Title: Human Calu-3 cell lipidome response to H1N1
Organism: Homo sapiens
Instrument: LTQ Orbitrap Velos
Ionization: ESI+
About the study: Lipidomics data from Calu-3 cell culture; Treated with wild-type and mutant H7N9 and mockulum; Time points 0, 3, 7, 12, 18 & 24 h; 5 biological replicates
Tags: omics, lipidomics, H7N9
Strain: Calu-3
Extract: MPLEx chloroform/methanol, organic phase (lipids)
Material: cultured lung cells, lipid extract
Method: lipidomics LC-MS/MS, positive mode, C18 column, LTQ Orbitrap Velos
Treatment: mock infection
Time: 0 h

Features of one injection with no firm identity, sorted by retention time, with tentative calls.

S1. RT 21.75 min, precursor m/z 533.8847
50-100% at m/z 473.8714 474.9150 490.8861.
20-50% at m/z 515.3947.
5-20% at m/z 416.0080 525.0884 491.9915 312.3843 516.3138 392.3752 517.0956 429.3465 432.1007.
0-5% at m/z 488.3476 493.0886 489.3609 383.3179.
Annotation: Reads as inorganic or metal-containing ion. This scan alone may not settle the call.

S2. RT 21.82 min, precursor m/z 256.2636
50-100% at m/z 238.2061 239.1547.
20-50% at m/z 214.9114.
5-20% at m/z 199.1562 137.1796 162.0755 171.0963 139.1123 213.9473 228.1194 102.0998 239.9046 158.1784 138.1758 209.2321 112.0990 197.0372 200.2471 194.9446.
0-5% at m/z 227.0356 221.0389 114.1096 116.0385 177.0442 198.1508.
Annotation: Best ion formula, uncertain: C16H34NO+. This scan alone may not settle the call.

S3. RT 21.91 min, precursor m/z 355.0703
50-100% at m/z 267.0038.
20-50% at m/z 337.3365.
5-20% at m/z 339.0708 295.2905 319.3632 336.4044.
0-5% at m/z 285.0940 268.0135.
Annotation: Reads as siloxane background ion. This scan alone may not settle the call.

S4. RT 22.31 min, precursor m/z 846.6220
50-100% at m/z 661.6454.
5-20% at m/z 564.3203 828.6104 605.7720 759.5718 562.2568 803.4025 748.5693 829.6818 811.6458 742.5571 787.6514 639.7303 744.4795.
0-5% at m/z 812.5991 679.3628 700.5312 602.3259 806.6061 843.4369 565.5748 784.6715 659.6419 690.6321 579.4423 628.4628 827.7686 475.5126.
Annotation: Best ion formula, uncertain: C46H89NO10P+. This scan alone may not settle the call.

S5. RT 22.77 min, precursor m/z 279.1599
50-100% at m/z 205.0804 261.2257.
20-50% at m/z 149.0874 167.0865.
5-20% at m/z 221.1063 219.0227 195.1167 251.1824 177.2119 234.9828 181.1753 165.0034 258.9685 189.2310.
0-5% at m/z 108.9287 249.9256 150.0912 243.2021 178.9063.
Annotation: Ion formula C16H23O4+; adduct and structure open. This scan alone may not settle the call. Some main peaks are unassigned, so the spectrum may be mixed.

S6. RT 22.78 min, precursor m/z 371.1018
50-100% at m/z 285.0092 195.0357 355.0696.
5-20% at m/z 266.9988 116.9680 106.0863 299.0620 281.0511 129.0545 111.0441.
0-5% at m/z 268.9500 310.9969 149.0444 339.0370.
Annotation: Reads as siloxane background ion.

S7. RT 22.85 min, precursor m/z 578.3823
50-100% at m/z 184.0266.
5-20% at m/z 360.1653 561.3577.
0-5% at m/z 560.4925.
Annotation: Best ion formula, uncertain: C29H57NO8P+. This scan alone may not settle the call.

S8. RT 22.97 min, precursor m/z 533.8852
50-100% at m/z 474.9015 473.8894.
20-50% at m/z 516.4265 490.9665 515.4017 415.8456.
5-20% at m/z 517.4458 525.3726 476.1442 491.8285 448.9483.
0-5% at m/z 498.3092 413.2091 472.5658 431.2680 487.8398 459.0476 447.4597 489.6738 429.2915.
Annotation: Reads as inorganic or metal-containing ion. This scan alone may not settle the call.
